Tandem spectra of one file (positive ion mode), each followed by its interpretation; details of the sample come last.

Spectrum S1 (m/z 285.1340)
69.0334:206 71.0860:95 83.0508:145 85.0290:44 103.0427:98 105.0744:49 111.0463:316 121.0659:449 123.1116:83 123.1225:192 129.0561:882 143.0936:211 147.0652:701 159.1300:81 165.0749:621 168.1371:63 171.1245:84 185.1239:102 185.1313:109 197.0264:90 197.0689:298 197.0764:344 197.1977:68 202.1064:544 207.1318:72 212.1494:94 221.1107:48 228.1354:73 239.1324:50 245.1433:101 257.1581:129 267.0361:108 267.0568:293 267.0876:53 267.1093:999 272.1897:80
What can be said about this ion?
The ion is C14H21O6+. A better scan would help confirm this. Observed at 741 s.

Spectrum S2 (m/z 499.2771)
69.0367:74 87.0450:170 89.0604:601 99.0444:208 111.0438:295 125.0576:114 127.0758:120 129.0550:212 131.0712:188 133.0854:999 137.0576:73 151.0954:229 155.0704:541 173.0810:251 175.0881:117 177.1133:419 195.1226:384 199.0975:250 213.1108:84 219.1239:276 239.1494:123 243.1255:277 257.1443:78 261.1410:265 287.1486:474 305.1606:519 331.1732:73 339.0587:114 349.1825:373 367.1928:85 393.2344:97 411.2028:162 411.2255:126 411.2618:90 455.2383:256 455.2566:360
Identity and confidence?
Likely formula C22H42O12 ([M+H]+, ion C22H43O12+). Confidence 0.80. Observed at 748 s.
Ranked candidates for C22H42O12 [M+H]+: 0.19 OCCOCCOCCOCCOC1COC2C(OCCOCCOCCOCCO)COC12 | 0.17 O=C(CCCCC(=O)OCCOCCOCCOCCO)OCCOCCOCCOCCO | 0.64 something else
Assigned peaks: 411.2618 C19H39O9+ (loss of C3H4O3) | 411.2255 C18H35O10+ (loss of C4H8O2) | 411.2028 C21H31O8+ (loss of CH12O4) | 305.1606 C14H25O7+ (loss of C8H18O5) | 239.1494 C10H23O6+ | 219.1239 C10H19O5+ | 199.0975 C10H15O4+ | 195.1226 C8H19O5+ | 177.1133 C8H17O4+ | 173.0810 C8H13O4+ | 155.0704 C8H11O3+ | 133.0854 C6H13O3+ | 131.0712 C6H11O3+ | 129.0550 C6H9O3+ | 127.0758 C7H11O2+ | 111.0438 C6H7O2+ | 99.0444 C5H7O2+ | 89.0604 C4H9O2+ | 87.0450 C4H7O2+

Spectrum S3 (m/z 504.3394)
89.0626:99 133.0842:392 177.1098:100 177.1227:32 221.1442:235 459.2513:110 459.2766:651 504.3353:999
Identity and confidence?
Tentative composition C22H50NO11+. The call may need more than this one scan. Observed at 750 s.

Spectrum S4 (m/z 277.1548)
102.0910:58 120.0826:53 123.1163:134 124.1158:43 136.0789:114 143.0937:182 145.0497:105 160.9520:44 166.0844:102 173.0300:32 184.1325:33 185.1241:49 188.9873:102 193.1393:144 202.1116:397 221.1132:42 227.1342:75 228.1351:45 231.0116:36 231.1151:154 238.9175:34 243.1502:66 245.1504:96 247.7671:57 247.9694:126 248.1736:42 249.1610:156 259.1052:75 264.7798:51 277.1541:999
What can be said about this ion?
The ion is C15H21N2O3+. A better scan would help confirm this. Observed at 751 s.

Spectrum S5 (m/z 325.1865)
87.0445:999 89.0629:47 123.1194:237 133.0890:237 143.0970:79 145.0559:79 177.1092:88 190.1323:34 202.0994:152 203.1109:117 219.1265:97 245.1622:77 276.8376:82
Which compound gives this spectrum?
[M+H]+ of C14H28O8; best candidate, uncertain: formylmethyl hexaethylene glycol, O=CCOCCOCCOCCOCCOCCOCCO. Confidence 0.50. Observed at 751 s.
Ranked candidates for C14H28O8 [M+H]+: 0.50 formylmethyl hexaethylene glycol, O=CCOCCOCCOCCOCCOCCOCCO | 0.50 something else
Assigned peaks: 87.0445 C4H7O2+

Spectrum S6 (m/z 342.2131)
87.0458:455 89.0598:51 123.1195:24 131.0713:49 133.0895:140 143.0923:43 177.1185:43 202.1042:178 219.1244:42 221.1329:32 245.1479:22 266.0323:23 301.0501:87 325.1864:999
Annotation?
Mass differences fit NH3 to 325.1864. Fragments with one fitting formula: 89.0598 C4H9O2+. Observed at 751 s.

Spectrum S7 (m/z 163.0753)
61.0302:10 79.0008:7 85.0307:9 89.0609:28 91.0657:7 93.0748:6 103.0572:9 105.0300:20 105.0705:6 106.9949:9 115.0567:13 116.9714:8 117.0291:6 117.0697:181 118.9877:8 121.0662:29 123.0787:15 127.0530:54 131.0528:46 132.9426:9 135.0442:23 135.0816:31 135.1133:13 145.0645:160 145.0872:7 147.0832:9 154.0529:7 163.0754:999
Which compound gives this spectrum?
Tentative composition C10H11O2+. A better scan would help confirm this. Confidence 0.87. Observed at 752 s.
Assigned peaks: 163.0754 C10H11O2+ (precursor) | 145.0645 C10H9O+ (loss of H2O) | 135.0816 C9H11O+ (loss of CO) | 135.0442 C8H7O2+ (loss of C2H4) | 121.0662 C8H9O+ (loss of C2H2O) | 117.0697 C9H9+ (loss of CH2O2)

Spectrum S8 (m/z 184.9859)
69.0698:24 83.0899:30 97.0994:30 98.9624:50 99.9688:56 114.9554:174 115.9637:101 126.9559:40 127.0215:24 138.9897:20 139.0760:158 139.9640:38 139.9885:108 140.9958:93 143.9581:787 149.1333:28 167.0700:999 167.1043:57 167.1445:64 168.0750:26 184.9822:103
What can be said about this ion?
Reads as inorganic or metal-containing ion. Confidence 0.80. Observed at 752 s.

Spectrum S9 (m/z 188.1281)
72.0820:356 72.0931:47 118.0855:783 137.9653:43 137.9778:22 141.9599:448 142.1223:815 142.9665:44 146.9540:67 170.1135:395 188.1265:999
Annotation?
Mass differences fit CH2O2 to 142.1223. Fragments with one fitting formula: 118.0855 C5H12NO2+, 72.0820 C4H10N+. Observed at 752 s.

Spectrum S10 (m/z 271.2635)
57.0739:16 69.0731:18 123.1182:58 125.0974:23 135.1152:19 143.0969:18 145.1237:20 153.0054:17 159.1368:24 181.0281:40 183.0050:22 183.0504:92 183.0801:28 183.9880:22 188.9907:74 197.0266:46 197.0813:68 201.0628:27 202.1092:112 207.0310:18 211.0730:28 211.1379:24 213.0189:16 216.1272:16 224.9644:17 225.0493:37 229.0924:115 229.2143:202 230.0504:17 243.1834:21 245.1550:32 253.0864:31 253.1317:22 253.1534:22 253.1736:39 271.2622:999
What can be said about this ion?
Tentative composition C17H35O2+. Observed at 752 s.

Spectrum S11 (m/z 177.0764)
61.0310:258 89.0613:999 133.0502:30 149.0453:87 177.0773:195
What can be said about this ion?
Tentative composition C7H13O5+. The call may need more than this one scan. Much of the strong signal is not assigned to this ion. Observed at 755 s.

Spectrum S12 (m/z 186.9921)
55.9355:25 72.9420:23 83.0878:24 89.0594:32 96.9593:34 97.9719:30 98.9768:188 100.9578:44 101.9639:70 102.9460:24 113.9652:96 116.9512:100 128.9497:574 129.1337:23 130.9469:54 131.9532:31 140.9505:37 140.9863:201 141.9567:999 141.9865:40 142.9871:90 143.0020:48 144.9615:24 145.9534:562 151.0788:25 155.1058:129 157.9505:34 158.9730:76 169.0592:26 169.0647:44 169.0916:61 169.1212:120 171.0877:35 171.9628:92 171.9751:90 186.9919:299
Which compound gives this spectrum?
Reads as inorganic or metal-containing ion. Confidence 0.80. Observed at 755 s.

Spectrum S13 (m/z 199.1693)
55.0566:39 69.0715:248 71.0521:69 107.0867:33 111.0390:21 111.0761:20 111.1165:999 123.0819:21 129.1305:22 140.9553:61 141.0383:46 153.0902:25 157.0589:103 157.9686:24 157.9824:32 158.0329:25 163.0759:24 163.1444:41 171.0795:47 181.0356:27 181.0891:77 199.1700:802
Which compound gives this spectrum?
The ion is C12H23O2+. A better scan would help confirm this. Confidence 0.98. Observed at 755 s.
Assigned peaks: 199.1700 C12H23O2+ (precursor) | 111.1165 C8H15+ (loss of C4H8O2)

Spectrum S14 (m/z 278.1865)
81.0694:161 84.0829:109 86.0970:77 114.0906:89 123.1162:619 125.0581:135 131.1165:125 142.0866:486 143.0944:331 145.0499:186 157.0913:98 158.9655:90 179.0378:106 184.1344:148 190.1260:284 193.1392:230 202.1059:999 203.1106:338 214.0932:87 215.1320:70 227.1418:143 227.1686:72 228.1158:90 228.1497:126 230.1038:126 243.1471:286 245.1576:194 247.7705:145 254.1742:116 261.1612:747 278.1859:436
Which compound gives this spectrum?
Mass differences fit NH3 to 261.1612. Fragments with one fitting formula: 86.0970 C5H12N+. Observed at 755 s.

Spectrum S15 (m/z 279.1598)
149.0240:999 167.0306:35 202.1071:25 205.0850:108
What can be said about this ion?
Likely formula C16H22O4 ([M+H]+, ion C16H23O4+). Confidence 0.99. Observed at 755 s.
Ranked candidates for C16H22O4 [M+H]+: 0.30 Dibutyl phthalate, CCCCOC(=O)c1ccccc1C(=O)OCCCC | 0.17 Diisobutyl phthalate, CC(C)COC(=O)c1ccccc1C(=O)OCC(C)C | 0.53 something else
Assigned peaks: 205.0850 C12H13O3+ (loss of C4H10O) | 149.0240 C8H5O3+ (loss of C8H18O)

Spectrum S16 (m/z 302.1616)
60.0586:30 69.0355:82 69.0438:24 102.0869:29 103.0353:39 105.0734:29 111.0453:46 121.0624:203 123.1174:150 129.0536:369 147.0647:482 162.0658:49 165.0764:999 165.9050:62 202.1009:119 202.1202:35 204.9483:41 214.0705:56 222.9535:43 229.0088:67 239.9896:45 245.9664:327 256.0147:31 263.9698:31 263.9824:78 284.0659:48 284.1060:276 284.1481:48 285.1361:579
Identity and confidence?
Mass differences fit NH3 to 285.1361. Formula candidates: C14H24NO6+, score 0.81. If C14H24NO6+: peaks explained: 285.1361 C14H21O6+, 284.1481 C14H22NO5+, 214.0705 C9H12NO5+, 165.0764 C6H13O5+, 147.0647 C6H11O4+, 123.1174 C9H15+, 111.0453 C6H7O2+. Observed at 755 s.

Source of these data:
Species: Aspergillus sydowii
MS platform: TripleTOF 5600
Run details: method: TripleTOF 5600+ positive, Phenyl-Hexyl nanoLC; material: culture supernatant; time: 4 days; treatment: 5.13 M NaCl; strain: EXF-12860
Dataset: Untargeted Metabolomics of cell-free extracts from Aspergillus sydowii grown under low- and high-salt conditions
